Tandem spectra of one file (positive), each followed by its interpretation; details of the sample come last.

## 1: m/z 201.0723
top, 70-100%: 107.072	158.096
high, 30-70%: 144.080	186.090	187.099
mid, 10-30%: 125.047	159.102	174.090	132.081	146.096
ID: Not annotated. Retention 24 s.

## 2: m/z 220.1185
top, 70-100%: 148.061
high, 30-70%: 220.120	160.061
mid, 10-30%: 136.059	119.035	202.111	134.060	176.091
low, 0-10%: 149.065	176.072
ID: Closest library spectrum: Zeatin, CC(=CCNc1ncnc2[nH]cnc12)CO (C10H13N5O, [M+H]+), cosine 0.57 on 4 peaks; too weak to name it. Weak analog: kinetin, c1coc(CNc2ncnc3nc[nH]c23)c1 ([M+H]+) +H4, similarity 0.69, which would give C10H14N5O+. Retention 20 s.

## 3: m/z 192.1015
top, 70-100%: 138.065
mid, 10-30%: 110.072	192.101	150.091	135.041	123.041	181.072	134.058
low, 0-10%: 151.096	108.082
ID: The ion is C11H14NO2+. A better scan would help confirm this. Some main peaks are unassigned, so the spectrum may be mixed. Retention 159 s.

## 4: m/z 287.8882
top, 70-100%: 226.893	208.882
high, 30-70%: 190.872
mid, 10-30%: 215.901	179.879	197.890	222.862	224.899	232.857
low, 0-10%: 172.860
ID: Likely inorganic or metal-containing ion. Retention 797 s.

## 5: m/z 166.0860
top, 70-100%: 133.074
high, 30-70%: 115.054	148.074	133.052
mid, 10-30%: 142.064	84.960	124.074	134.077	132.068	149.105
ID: Tentative composition C9H12NO2+. Some main peaks are unassigned, so the spectrum may be mixed. Retention 181 s.

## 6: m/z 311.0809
top, 70-100%: 156.076 [C6H10N3O2+ (piece *Nc1cc(OC)nc(OC)n1)]
high, 30-70%: 108.044 [C6H6NO+]	156.011 [C6H6NO2S+ (piece *S(=O)(=O)c1ccc(N)cc1)]
mid, 10-30%: 311.081 [C12H15N4O4S+ (precursor)]	154.061 [C6H8N3O2+ (piece *Nc1cc(OC)nc(OC)n1)]	245.102 [C12H13N4O2+]
low, 0-10%: 92.049 [C6H6N+ (piece *c1ccc(N)cc1)]	173.058	218.022 [C6H8N3O4S+ (piece *S(=O)(=O)Nc1cc(OC)nc(OC)n1)]	155.068
ID: Likely Sulfadimethoxine, COc1cc(NS(=O)(=O)c2ccc(N)cc2)nc(OC)n1 (C12H14N4O4S, [M+H]+). Likely class: Benzene and substituted derivatives. Retention 260 s.
Chance of each structure for C12H14N4O4S [M+H]+: 79% Sulfadimethoxine, COc1cc(NS(=O)(=O)c2ccc(N)cc2)nc(OC)n1; 9% sulphamoprine, COc1cc(OC)nc(NS(=O)(=O)c2ccc(N)cc2)n1; 5% Sulfadoxine, COc1ncnc(NS(=O)(=O)c2ccc(N)cc2)c1OC; 7% something else

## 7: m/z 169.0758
top, 70-100%: 169.075 [C11H9N2+ (precursor)]
mid, 10-30%: 115.054 [C9H7+]
low, 0-10%: 142.064 [C10H8N+]	116.055	134.085	141.057	84.958	133.074	123.092	106.065
ID: [M+H]+ of C11H8N2; best candidate, uncertain: Norharman, c1ccc2c(c1)[nH]c1cnccc12. Likely class: Indoles and derivatives. Retention 180 s.
Chance of each structure for C11H8N2 [M+H]+: 57% Norharman, c1ccc2c(c1)[nH]c1cnccc12; 5% 5-Carboline, c1ccc2c(c1)[nH]c1ccncc12; 38% something else

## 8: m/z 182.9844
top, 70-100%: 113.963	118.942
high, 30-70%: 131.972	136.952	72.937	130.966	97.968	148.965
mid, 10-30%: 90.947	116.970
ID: Likely inorganic or metal-containing ion. Retention 800 s.

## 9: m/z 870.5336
top, 70-100%: 438.296	320.160	325.211
mid, 10-30%: 551.379	439.297	321.163	326.214	86.096 [C5H12N+]
low, 0-10%: 433.248	552.388
ID: Tentative composition C45H72N7O10+. Retention 403 s.

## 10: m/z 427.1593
top, 70-100%: 177.054 [C10H9O3+]
high, 30-70%: 145.027 [C9H5O2+]
mid, 10-30%: 178.057
low, 0-10%: 149.060 [C9H9O2+]	117.033 [C8H5O+]	146.033	235.097	163.037	267.147
ID: Likely formula C20H26O10 ([M+H]+, ion C20H27O10+). Retention 226 s.
Chance of each structure for C20H26O10 [M+H]+: 16% COc1cc(C=CC(=O)OC2CC(O)(C(=O)OCCCO)CC(O)C2O)ccc1O (in silico); 3% COc1cc(C=CC(=O)OC2C(O)CC(O)(C(=O)OCCCO)CC2O)ccc1O (in silico); 81% something else

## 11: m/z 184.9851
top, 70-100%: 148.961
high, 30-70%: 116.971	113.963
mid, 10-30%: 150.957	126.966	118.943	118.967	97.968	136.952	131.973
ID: Likely inorganic or metal-containing ion. Retention 796 s.

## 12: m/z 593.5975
top, 70-100%: 310.311 [C20H40NO+]
high, 30-70%: 327.336 [C20H43N2O+]
mid, 10-30%: 311.314	309.326 [C20H41N2+]	368.951	263.956	436.939	195.971	593.600 [C38H77N2O2+ (precursor)]
low, 0-10%: 328.336
ID: Tentatively CCCCCCCCCCCCCCCCCC(=O)NCCNC(=O)CCCCCCCCCCCCCCCCC or a related isomer (C38H76N2O2, [M+H]+). A better scan would help confirm this. Retention 715 s.
Chance of each structure for C38H76N2O2 [M+H]+: 70% CCCCCCCCCCCCCCCCCC(=O)NCCNC(=O)CCCCCCCCCCCCCCCCC; 30% something else

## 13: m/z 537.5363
top, 70-100%: 282.279 [C18H36NO+]
mid, 10-30%: 283.282	299.305 [C18H39N2O+]	281.296 [C18H37N2+]
low, 0-10%: 300.309	537.534 [C34H69N2O2+ (precursor)]	284.285
ID: Tentatively N-[2-(hexadecanoylamino)ethyl]hexadecanamide, CCCCCCCCCCCCCCCC(=O)NCCNC(=O)CCCCCCCCCCCCCCC or a related isomer (C34H68N2O2, [M+H]+). Likely class: Fatty Acyls. Retention 718 s.
Chance of each structure for C34H68N2O2 [M+H]+: 68% N-[2-(hexadecanoylamino)ethyl]hexadecanamide, CCCCCCCCCCCCCCCC(=O)NCCNC(=O)CCCCCCCCCCCCCCC; 32% something else

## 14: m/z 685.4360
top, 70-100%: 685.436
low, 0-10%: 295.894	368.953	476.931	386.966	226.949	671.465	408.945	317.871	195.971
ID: Tentative composition C42H63NaO4P+. This ion alone may not settle the call. Retention 705 s.

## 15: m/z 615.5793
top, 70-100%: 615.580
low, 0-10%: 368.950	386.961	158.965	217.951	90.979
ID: Tentative composition C38H76N2NaO2+. A better scan would help confirm this. Retention 714 s.

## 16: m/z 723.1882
top, 70-100%: 373.090
mid, 10-30%: 374.092	177.053	373.199	375.099	163.039 [C9H7O3+]
low, 0-10%: 205.083 [C10H14NaO3+]	374.202	391.097	351.103
ID: Tentative composition C34H36NaO16+. Likely class: Cinnamic acids and derivatives. Retention 233 s.

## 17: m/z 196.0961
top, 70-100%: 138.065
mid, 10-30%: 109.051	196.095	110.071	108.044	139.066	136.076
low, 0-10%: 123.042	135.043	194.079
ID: Tentative composition C10H14NO3+. Retention 20 s.

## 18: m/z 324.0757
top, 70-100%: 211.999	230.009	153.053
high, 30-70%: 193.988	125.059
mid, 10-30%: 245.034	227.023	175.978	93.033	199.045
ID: No annotation. Retention 169 s.

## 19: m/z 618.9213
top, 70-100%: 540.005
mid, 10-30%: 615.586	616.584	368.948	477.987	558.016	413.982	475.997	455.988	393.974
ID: Likely inorganic or metal-containing ion. A better scan would help confirm this. Retention 759 s.

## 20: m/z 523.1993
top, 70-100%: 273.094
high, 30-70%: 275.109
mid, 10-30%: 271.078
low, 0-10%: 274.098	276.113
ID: Tentative formulas, best first: C26H35O9S+ (92% of fragment height). Retention 22 s.

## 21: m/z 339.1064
top, 70-100%: 147.043 [C9H7O2+]
mid, 10-30%: 119.049 [C8H7O+]	148.047
low, 0-10%: 163.039 [C9H7O3+]	165.056	123.042
ID: Tentatively 4-P-Coumaroylquinic acid, O=C(C=Cc1ccc(O)cc1)OC1C(O)CC(O)(C(=O)O)CC1O or a related isomer (C16H18O8, [M+H]+). Retention 189 s.
Chance of each structure for C16H18O8 [M+H]+: 30% O=C(C=Cc1ccc(O)cc1)OC1CC(O)(C(=O)O)CC(O)C1O; 12% 4-P-Coumaroylquinic acid, O=C(C=Cc1ccc(O)cc1)OC1C(O)CC(O)(C(=O)O)CC1O; 58% something else

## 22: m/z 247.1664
top, 70-100%: 124.086 [C6H10N3+]
mid, 10-30%: 148.087 [C8H10N3+]	165.113 [C8H13N4+]
low, 0-10%: 107.059 [C6H7N2+]	125.090	189.114	83.060
ID: Tentative composition C12H19N6+. Retention 790 s.

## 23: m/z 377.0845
top, 70-100%: 377.084 [C16H18NaO9+ (precursor)]
high, 30-70%: 195.086
mid, 10-30%: 163.039 [C9H7O3+]	215.053	359.077	138.065	185.019 [C9H6NaO3+]
low, 0-10%: 331.076 [C15H16NaO7+]	179.032 [C9H7O4+]	197.043 [C9H9O5+]
ID: The ion is C16H18NaO9+. Likely class: Organooxygen compounds. Retention 127 s.

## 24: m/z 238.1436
top, 70-100%: 178.122 [C11H16NO+]
high, 30-70%: 136.111 [C9H14N+]
mid, 10-30%: 148.075 [C9H10NO+]
low, 0-10%: 150.128	238.140 [C13H20NO3+ (precursor)]	109.065 [C7H9O+]	179.126	119.085 [C9H11+]	121.087	108.080 [C7H10N+]
ID: Likely formula C13H19NO3 ([M+H]+, ion C13H20NO3+). Retention 329 s.

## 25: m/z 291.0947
top, 70-100%: 291.095 [C12H16N2NaO5+ (precursor)]
mid, 10-30%: 121.028 [C7H5O2+]
low, 0-10%: 230.079 [C11H13NNaO3+]	185.014
ID: Tentative composition C12H16N2NaO5+. Retention 30 s.

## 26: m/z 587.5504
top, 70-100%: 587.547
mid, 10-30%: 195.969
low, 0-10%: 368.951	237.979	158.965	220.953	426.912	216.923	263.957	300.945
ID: Likely inorganic or metal-containing ion. Retention 783 s.

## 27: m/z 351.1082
top, 70-100%: 177.054 [C10H9O3+]
high, 30-70%: 145.027 [C9H5O2+]
mid, 10-30%: 149.059 [C9H9O2+]	117.033 [C8H5O+]
low, 0-10%: 178.058	146.032	134.034	163.040
ID: The ion is C17H19O8+. Likely class: Cinnamic acids and derivatives. Retention 234 s.
Chance of each structure: 30% 3-O-Feruloylquinic acid, COc1cc(C=CC(=O)OC2CC(O)(C(=O)O)CC(O)C2O)ccc1O as [M+H-H2O]+; 10% 3-Feruloyl-1,5-quinolactone, COc1cc(C=CC(=O)OC2CC3(O)CC(OC3=O)C2O)ccc1O as [M+H]+; 8% 4-Feruloyl-1,5-quinolactone, COc1cc(C=CC(=O)OC2C(O)CC3(O)CC2OC3=O)ccc1O as [M+H]+; 7% 4-Feruloylquinic acid, COc1cc(C=CC(=O)OC2C(O)CC(O)(C(=O)O)CC2O)ccc1O as [M+H-H2O]+; 4% COc1cc(C=CC(=O)OC2CC(C(=O)O)=CC(O)C2O)ccc1O as [M+H]+; 41% something else

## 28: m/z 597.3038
top, 70-100%: 337.273 [C21H37O3+]
mid, 10-30%: 338.280	155.010 [C3H8O5P+]	261.035 [C6H14O9P+]	98.984 [H4O4P+]
low, 0-10%: 335.071 [C9H20O11P+]	95.086 [C7H11+]	263.235 [C18H31O+]	109.100 [C8H13+]	173.015
ID: A weak lead: LPI 18:2, C27H49O12P, [M+H]+. Retention 391 s.

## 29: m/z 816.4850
top, 70-100%: 136.075 [C8H10NO+]	572.307 [C29H42N5O7+]	501.271
high, 30-70%: 338.208	573.311
mid, 10-30%: 502.271	473.280	685.386	474.276	235.107 [C12H15N2O3+]
ID: Likely formula C41H65N7O10 ([M+H]+, ion C41H66N7O10+). Retention 327 s.

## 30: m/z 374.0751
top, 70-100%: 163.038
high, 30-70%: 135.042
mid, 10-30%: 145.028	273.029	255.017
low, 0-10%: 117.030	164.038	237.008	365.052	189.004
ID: Tentative formulas, best first: C13H17N3O8P+ (95% of fragment height). Retention 136 s.

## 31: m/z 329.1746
top, 70-100%: 329.174 [C20H25O4+ (precursor)]
mid, 10-30%: 137.059 [C8H9O2+]	293.152 [C20H21O2+]	123.044 [C7H7O2+]	161.058 [C10H9O2+]	147.043 [C9H7O2+]	267.138 [C18H19O2+]	249.126 [C18H17O+]	235.111 [C17H15O+]	253.121 [C17H17O2+]
ID: Likely formula C20H24O4 ([M+H]+, ion C20H25O4+). Retention 286 s.

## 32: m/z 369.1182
top, 70-100%: 163.039 [C9H7O3+]
mid, 10-30%: 135.043 [C8H7O2+]	145.028 [C9H5O2+]	164.045
low, 0-10%: 117.033 [C8H5O+]	89.038 [C7H5+]
ID: Likely formula C17H20O9 ([M+H]+, ion C17H21O9+). Likely class: Cinnamic acids and derivatives. Retention 179 s.
Chance of each structure for C17H20O9 [M+H]+: 30% Methyl chlorogenate, COC(=O)C1(O)CC(O)C(O)C(OC(=O)C=Cc2ccc(O)c(O)c2)C1; 11% Methyl-4-O-caffeoylquinate, COC(=O)C1(O)CC(O)C(OC(=O)C=Cc2ccc(O)c(O)c2)C(O)C1; 7% 3-O-caffeoyl-1-methylquinic acid, COC1(C(=O)O)CC(O)C(O)C(OC(=O)C=Cc2ccc(O)c(O)c2)C1; 3% COC1(C(=O)O)CC(O)C(OC(=O)C=Cc2ccc(O)c(O)c2)C(O)C1; 3% COC1(C(=O)O)CCC(OC(=O)C=Cc2ccc(O)c(O)c2)C(O)C1O; 46% something else

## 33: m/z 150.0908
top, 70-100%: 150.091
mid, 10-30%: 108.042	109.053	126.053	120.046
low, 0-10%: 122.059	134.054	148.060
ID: The ion is C9H12NO+. A better scan would help confirm this. Retention 25 s.

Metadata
Source given for the study: food metagenome
Mass spectrometer: maXis
Sample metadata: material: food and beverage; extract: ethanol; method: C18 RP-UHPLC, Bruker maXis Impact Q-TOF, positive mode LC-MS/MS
Project: Global Foodomics dataset 3500
MassIVE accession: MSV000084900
